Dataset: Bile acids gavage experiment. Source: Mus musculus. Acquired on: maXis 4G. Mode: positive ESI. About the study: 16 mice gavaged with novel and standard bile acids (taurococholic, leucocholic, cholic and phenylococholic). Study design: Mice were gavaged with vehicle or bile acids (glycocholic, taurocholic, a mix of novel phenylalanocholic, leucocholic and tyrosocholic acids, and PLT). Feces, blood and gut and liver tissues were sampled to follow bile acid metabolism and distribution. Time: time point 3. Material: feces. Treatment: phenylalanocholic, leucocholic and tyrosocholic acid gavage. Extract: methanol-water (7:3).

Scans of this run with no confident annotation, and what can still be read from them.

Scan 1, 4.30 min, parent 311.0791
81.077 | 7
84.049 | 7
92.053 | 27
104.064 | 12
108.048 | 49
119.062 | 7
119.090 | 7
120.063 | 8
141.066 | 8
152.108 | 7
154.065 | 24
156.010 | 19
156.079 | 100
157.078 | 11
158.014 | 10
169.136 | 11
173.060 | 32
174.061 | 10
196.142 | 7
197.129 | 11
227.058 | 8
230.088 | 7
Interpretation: [M+H]+ of C12H14N4O4S, probably Sulfadimethoxine, COc1cc(NS(=O)(=O)c2ccc(N)cc2)nc(OC)n1. Estimated probability 0.78.
Fragment ions: 227.058 C11H7N4O2+ (CH8O2S lost) | 158.014 C5H6N2O2S+• | 156.010 C4H4N4OS+• | 152.108 C9H14NO+ (C3HN3O3S lost) | 141.066 C6H9N2O2+ from *c1cc(OC)nc(OC)n1 | 108.048 C3H10NOS+ | 92.053 C3H10NS+
Chance of each structure for C12H14N4O4S [M+H]+: Sulfadimethoxine, COc1cc(NS(=O)(=O)c2ccc(N)cc2)nc(OC)n1 0.78 | sulphamoprine, COc1cc(OC)nc(NS(=O)(=O)c2ccc(N)cc2)n1 0.08 | Sulfadoxine, COc1ncnc(NS(=O)(=O)c2ccc(N)cc2)c1OC 0.08 | other 0.06

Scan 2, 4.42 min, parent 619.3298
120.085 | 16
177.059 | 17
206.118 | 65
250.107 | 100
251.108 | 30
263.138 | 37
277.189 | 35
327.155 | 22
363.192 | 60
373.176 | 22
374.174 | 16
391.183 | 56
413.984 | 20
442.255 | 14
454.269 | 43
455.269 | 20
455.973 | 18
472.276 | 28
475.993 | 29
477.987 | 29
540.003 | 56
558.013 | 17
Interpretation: Best ion formula, uncertain: C31H47N4O9+. A better scan would help confirm this. Estimated probability 0.70.
Fragment ions: 454.269 C26H36N3O4+ (C5H11NO5 lost) | 442.255 C21H36N3O7+ (C10H11NO2 lost) | 391.183 C15H27N4O8+ | 374.174 C19H24N3O5+ | 373.176 C20H25N2O5+ | 363.192 C19H27N2O5+ | 327.155 C15H23N2O6+ | 263.138 C14H19N2O3+ | 250.107 C13H16NO4+ | 206.118 C12H16NO2+ | 177.059 C13H7N+•

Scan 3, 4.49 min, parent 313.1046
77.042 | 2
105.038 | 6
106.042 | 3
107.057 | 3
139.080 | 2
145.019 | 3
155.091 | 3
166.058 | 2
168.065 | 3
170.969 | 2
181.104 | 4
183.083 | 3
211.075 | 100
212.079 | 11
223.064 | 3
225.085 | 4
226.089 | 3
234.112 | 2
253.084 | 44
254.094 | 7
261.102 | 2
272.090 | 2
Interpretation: Best ion formula, uncertain: C18H17O5+. A better scan would help confirm this. Estimated probability 0.80.
Fragment ions: 211.075 C14H11O2+ (C4H6O3 lost)

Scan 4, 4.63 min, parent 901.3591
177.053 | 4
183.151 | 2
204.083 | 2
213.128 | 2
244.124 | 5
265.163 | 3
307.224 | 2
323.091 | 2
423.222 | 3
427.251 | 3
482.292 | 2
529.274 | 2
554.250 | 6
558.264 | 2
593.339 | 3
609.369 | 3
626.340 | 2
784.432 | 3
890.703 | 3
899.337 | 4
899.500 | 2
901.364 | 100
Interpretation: Best ion formula, uncertain: C48H54N4NaO12+. Another ion of the same compound would help confirm this. Estimated probability 0.72.
Fragment ions: 901.364 C48H54N4NaO12+ precursor | 265.163 C11H22N4NaO2+ | 213.128 C15H17O+ | 183.151 C10H19N2O+ | 177.053 C8H10NaO3+

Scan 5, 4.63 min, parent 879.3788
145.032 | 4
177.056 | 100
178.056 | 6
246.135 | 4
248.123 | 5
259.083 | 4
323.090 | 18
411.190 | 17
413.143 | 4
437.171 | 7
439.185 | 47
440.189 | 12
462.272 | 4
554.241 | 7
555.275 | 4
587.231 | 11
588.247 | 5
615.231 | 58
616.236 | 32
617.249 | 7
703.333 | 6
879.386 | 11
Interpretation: C48H55N4O12+; most likely C48H54N4O12 as [M+H]+. No structure assigned. Estimated probability 0.72.
Fragment ions: 879.386 C48H55N4O12+ precursor | 437.171 C24H25N2O6+ | 248.123 C9H18N3O5+ | 246.135 C11H20NO5+ | 177.056 C10H9O3+

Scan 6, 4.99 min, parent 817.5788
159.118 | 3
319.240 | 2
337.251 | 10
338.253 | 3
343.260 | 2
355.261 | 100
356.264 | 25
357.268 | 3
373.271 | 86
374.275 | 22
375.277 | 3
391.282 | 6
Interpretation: The ion is C48H81O10+. A better scan would help confirm this.

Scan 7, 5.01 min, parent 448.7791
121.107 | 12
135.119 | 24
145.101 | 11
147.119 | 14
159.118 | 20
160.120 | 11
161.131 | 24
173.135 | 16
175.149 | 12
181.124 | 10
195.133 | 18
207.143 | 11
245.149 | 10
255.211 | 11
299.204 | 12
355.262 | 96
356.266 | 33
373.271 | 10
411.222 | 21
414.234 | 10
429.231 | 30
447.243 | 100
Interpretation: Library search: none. Formula: undetermined. Small ions: 159.118 C12H15+, 145.101 C11H13+.

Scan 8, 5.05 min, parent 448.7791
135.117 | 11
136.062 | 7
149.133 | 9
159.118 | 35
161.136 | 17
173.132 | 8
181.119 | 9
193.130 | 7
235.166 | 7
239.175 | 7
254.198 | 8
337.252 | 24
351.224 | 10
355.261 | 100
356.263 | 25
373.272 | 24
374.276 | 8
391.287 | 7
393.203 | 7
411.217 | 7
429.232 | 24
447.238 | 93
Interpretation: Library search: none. Formula: undetermined. Small ions: 149.133 C11H17+, 135.117 C10H15+.

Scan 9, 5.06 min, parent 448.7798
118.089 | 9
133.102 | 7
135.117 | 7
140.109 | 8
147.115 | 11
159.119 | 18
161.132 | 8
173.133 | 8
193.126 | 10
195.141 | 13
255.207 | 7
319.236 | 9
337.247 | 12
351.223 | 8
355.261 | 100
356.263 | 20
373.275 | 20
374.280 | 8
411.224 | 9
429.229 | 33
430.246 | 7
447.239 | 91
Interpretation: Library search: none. Formula: undetermined. Small ions: 173.133 C13H17+, 135.117 C10H15+, 133.102 C10H13+.

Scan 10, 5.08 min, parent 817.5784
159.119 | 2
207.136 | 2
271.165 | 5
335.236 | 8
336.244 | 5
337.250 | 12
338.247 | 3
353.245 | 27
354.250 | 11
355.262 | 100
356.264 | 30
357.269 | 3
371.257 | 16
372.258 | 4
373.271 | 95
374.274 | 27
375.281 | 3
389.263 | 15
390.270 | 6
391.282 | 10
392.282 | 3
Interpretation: The ion is C48H81O10+. A better scan would help confirm this.

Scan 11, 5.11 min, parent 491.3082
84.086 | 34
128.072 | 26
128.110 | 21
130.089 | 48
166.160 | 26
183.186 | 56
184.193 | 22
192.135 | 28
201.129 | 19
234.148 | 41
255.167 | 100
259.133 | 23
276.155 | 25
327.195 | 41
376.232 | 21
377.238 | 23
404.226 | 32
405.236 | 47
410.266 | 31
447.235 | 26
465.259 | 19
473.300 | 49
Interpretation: Best ion formula, uncertain: C27H43N2O6+. A better scan would help confirm this. Estimated probability 0.76.
Fragment ions: 473.300 C27H41N2O5+ (H2O lost) | 405.236 C22H33N2O5+ (C5H10O lost) | 377.238 C25H31NO2+• | 327.195 C21H27O3+ (C6H16N2O3 lost) | 259.133 C16H19O3+ | 234.148 C14H20NO2+ | 201.129 C14H17O+ | 183.186 C11H23N2+ | 166.160 C11H20N+ | 128.072 C6H10NO2+

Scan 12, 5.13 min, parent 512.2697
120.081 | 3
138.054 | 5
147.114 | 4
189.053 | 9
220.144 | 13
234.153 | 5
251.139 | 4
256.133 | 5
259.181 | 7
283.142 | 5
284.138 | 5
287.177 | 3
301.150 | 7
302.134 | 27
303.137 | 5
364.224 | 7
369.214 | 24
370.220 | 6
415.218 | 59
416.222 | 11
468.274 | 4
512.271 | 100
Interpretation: C26H39N3NaO6+; most likely C26H39N3O6 as [M+Na]+. No structure assigned. Estimated probability 0.79.
Fragment ions: 512.271 C26H39N3NaO6+ precursor | 369.214 C20H30N2NaO3+ (C6H9NO3 lost) | 259.181 C16H23N2O+ | 220.144 C12H18N3O+ | 189.053 C9H10NaO3+ | 120.081 C8H10N+

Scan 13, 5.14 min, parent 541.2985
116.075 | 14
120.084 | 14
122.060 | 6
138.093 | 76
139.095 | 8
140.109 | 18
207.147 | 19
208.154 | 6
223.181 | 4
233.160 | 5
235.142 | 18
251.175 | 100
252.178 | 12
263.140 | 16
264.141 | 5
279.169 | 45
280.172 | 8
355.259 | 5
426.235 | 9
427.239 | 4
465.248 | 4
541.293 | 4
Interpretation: C29H41N4O6+; most likely C29H40N4O6 as [M+H]+. No structure assigned. Estimated probability 0.71.
Fragment ions: 465.248 C26H33N4O4+ (C3H8O2 lost) | 355.259 C19H35N2O4+ (C10H6N2O2 lost) | 263.140 C14H19N2O3+ | 251.175 C14H23N2O2+ | 233.160 C9H21N4O3+ | 122.060 C7H8NO+

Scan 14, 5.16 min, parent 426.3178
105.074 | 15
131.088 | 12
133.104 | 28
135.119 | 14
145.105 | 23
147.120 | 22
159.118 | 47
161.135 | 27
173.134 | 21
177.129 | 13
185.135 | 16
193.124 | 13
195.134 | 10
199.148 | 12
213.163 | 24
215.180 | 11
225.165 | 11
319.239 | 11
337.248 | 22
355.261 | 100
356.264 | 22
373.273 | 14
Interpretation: The ion is C24H44NO5+. A better scan would help confirm this. Some main peaks are unassigned, so the spectrum may be mixed.

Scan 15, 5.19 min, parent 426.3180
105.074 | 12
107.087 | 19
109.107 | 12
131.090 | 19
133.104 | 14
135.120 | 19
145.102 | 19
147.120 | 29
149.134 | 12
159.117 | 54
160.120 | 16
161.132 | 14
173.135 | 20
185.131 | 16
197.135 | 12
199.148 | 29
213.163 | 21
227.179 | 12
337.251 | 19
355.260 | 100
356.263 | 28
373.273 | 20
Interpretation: The ion is C24H44NO5+. A better scan would help confirm this.
